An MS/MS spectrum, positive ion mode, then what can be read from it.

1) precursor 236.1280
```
  86.0967 / 59 [C5H12N+ (C8H6O3 lost)]
  121.0643 / 87 [C8H9O+ (C5H9NO2 lost)]
  123.0439 / 92 [C7H7O2+ (C6H11NO lost)]
  136.0747 / 55 [C8H10NO+ (C5H8O2 lost)]
  146.0966 / 56 [C10H12N+ (C3H6O3 lost)]
  149.0599 / 101 [C9H9O2+ (C4H9NO lost)]
  149.0966 / 58 [C10H13O+ (C3H5NO2 lost)]
  165.0545 / 364 [C9H9O3+ (C4H9N lost)]
  173.0961 / 71 [C12H13O+ (CH5NO2 lost)]
  174.1274 / 56 [C12H16N+ (CH2O3 lost)]
  190.0869 / 59 [C11H12NO2+ (C2H6O lost)]
  190.1230 / 69 [C12H16NO+ (CH2O2 lost)]
  191.1057 / 64 [C12H15O2+ (CH3NO lost)]
  218.0828 / 136
  218.1180 / 455 [C13H16NO2+ (H2O lost)]
  218.1532 / 225
  219.1025 / 261 [C13H15O3+ (NH3 lost)]
  236.1277 / 1000 [C13H18NO3+ (precursor)]
```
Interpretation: Ion C13H18NO3+, likely [M+H]+ of C13H17NO3; structure open. Confidence 0.81. Retention 112 s.
Chance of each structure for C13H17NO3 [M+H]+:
  O=C(O)C(Cc1ccc(O)cc1)NCC1CC1 0.24
  something else 0.76

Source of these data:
Source given for the study: environmental samples
Instrument: Q Exactive
Sample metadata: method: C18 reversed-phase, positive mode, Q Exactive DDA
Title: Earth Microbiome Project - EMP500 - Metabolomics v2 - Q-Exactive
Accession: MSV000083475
